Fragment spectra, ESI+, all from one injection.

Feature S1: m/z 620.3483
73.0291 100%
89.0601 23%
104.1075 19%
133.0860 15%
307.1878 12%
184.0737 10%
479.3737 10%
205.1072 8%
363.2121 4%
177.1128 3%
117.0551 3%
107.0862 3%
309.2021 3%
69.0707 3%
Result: By mass alone: 133.0860 C6H13O3+, 104.1075 C5H14NO+, 89.0601 C4H9O2+, 73.0291 C3H5O2+. Commonly read as 104.1075 (choline), 89.0601 (polyethylene glycol unit), though other structures fit. RT = 1424 s

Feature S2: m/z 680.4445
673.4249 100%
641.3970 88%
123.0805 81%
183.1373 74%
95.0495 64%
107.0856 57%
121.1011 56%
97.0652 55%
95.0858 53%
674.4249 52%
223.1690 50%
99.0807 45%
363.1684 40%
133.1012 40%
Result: By mass alone: 133.1012 C10H13+, 123.0805 C8H11O+, 121.1011 C9H13+, 107.0856 C8H11+, 99.0807 C6H11O+, 97.0652 C6H9O+, 95.0858 C7H11+, 95.0495 C6H7O+. RT = 1469 s

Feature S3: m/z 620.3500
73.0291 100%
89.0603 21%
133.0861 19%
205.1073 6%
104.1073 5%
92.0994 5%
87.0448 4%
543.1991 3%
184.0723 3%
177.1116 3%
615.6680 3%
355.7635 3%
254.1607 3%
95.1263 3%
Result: By mass alone: 133.0861 C6H13O3+, 89.0603 C4H9O2+, 73.0291 C3H5O2+. Commonly read as 133.0861 (polyethylene glycol unit), 89.0603 (polyethylene glycol unit), though other structures fit. RT = 1447 s

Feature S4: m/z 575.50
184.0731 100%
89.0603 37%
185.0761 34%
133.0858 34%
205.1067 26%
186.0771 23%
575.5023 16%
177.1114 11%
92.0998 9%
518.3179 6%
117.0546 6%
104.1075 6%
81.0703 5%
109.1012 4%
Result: By mass alone: 133.0858 C6H13O3+, 117.0546 C5H9O3+, 104.1075 C5H14NO+, 89.0603 C4H9O2+, 81.0703 C6H9+. Commonly read as 133.0858 (polyethylene glycol unit), 89.0603 (polyethylene glycol unit), though other structures fit. RT = 1411 s

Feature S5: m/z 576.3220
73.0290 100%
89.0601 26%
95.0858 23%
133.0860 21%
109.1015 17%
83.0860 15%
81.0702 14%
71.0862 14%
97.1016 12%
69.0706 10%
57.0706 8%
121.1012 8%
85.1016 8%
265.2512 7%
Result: By mass alone: 133.0860 C6H13O3+, 121.1012 C9H13+, 109.1015 C8H13+, 97.1016 C7H13+, 95.0858 C7H11+, 89.0601 C4H9O2+, 85.1016 C6H13+, 83.0860 C6H11+, 81.0702 C6H9+, 73.0290 C3H5O2+, 71.0862 C5H11+, 69.0706 C5H9+, 57.0706 C4H9+. Commonly read as 133.0860 (polyethylene glycol unit), 89.0601 (polyethylene glycol unit), though other structures fit. RT = 1412 s

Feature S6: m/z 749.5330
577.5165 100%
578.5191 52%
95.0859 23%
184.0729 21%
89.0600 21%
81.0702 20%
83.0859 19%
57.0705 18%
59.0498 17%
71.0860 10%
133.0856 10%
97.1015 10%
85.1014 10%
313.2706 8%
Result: By mass alone: 97.1015 C7H13+, 95.0859 C7H11+, 89.0600 C4H9O2+, 85.1014 C6H13+, 83.0859 C6H11+, 81.0702 C6H9+, 71.0860 C5H11+, 59.0498 C3H7O+, 57.0705 C4H9+. Commonly read as 89.0600 (polyethylene glycol unit), though other structures fit. RT = 1423 s

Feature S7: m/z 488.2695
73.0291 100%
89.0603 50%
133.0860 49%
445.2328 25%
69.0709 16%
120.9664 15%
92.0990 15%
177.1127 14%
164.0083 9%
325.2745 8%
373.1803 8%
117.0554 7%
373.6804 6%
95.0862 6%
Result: By mass alone: 133.0860 C6H13O3+, 117.0554 C5H9O3+, 95.0862 C7H11+, 89.0603 C4H9O2+, 73.0291 C3H5O2+. Commonly read as 133.0860 (polyethylene glycol unit), 89.0603 (polyethylene glycol unit), though other structures fit. RT = 1445 s

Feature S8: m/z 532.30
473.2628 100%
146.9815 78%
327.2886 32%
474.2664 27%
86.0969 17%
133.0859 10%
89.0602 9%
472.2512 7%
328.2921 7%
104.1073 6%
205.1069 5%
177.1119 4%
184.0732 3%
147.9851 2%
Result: By mass alone: 133.0859 C6H13O3+, 104.1073 C5H14NO+, 89.0602 C4H9O2+, 86.0969 C5H12N+. RT = 1409 s

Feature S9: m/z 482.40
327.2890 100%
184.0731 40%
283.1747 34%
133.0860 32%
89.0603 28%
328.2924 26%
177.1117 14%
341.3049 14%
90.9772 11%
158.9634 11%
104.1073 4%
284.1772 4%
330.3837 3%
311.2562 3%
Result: By mass alone: 133.0860 C6H13O3+, 89.0603 C4H9O2+. Commonly read as 133.0860 (polyethylene glycol unit), 89.0603 (polyethylene glycol unit), though other structures fit. RT = 1398 s

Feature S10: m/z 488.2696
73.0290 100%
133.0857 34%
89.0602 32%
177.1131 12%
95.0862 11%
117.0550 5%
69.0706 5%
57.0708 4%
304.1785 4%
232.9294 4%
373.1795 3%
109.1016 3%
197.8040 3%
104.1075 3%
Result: By mass alone: 95.0862 C7H11+, 89.0602 C4H9O2+, 73.0290 C3H5O2+. Commonly read as 89.0602 (polyethylene glycol unit), though other structures fit. RT = 1423 s

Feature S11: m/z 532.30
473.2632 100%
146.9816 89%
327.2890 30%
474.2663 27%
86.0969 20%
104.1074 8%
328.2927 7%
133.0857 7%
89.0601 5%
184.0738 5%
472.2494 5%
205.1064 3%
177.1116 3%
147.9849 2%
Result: By mass alone: 104.1074 C5H14NO+, 89.0601 C4H9O2+, 86.0969 C5H12N+. RT = 1447 s

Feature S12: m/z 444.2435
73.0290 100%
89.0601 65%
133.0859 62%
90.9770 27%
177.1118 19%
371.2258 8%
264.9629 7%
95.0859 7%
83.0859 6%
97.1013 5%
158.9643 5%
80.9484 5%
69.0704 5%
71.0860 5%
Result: By mass alone: 133.0859 C6H13O3+, 97.1013 C7H13+, 95.0859 C7H11+, 89.0601 C4H9O2+, 83.0859 C6H11+, 73.0290 C3H5O2+. Commonly read as 133.0859 (polyethylene glycol unit), 89.0601 (polyethylene glycol unit), though other structures fit. RT = 1410 s

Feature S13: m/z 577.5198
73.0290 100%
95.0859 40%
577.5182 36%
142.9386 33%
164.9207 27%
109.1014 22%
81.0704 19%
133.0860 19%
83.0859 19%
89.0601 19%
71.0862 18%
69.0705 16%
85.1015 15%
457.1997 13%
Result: By mass alone: 133.0860 C6H13O3+, 109.1014 C8H13+, 95.0859 C7H11+, 89.0601 C4H9O2+, 85.1015 C6H13+, 83.0859 C6H11+, 81.0704 C6H9+, 73.0290 C3H5O2+, 71.0862 C5H11+, 69.0705 C5H9+. Commonly read as 133.0860 (polyethylene glycol unit), 89.0601 (polyethylene glycol unit), though other structures fit. RT = 1408 s

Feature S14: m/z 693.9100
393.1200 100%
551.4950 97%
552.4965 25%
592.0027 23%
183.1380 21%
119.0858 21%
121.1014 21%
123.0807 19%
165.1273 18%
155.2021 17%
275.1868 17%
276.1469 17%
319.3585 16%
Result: By mass alone: 123.0807 C8H11O+, 121.1014 C9H13+, 119.0858 C9H11+. RT = 1483 s

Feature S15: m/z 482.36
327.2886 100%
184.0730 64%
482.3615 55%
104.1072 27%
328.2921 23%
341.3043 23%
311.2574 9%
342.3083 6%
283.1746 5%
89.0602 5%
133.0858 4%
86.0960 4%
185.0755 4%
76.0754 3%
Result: By mass alone: 104.1072 C5H14NO+, 89.0602 C4H9O2+. Commonly read as 104.1072 (choline), though other structures fit. RT = 1422 s

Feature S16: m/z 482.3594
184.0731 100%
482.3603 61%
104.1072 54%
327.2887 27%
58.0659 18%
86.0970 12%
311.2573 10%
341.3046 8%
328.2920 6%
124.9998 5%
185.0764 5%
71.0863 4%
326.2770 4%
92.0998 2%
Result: By mass alone: 104.1072 C5H14NO+, 86.0970 C5H12N+. Commonly read as 104.1072 (choline), though other structures fit. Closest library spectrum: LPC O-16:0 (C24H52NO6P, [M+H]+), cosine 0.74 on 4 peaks; too weak to name it. RT = 1468 s

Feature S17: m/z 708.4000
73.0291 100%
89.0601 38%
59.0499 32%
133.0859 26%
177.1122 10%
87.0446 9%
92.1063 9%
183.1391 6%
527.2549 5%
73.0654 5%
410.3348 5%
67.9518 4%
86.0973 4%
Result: By mass alone: 133.0859 C6H13O3+, 89.0601 C4H9O2+, 87.0446 C4H7O2+, 73.0291 C3H5O2+. Commonly read as 133.0859 (polyethylene glycol unit), 89.0601 (polyethylene glycol unit), though other structures fit. RT = 1448 s

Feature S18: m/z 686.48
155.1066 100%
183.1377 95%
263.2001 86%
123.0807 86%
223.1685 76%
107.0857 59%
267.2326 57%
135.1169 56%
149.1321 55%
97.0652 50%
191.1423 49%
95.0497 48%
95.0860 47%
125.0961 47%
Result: By mass alone: 155.1066 C9H15O2+, 135.1169 C10H15+, 125.0961 C8H13O+, 123.0807 C8H11O+, 107.0857 C8H11+, 97.0652 C6H9O+, 95.0860 C7H11+, 95.0497 C6H7O+. RT = 1478 s

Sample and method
Source: Theonella swinhoei
Instrument: Q Exactive
Preparation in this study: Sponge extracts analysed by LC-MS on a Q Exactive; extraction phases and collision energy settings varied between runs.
Material: sponge tissue
Project: Theonella swinhoei (white chemotype)
MassIVE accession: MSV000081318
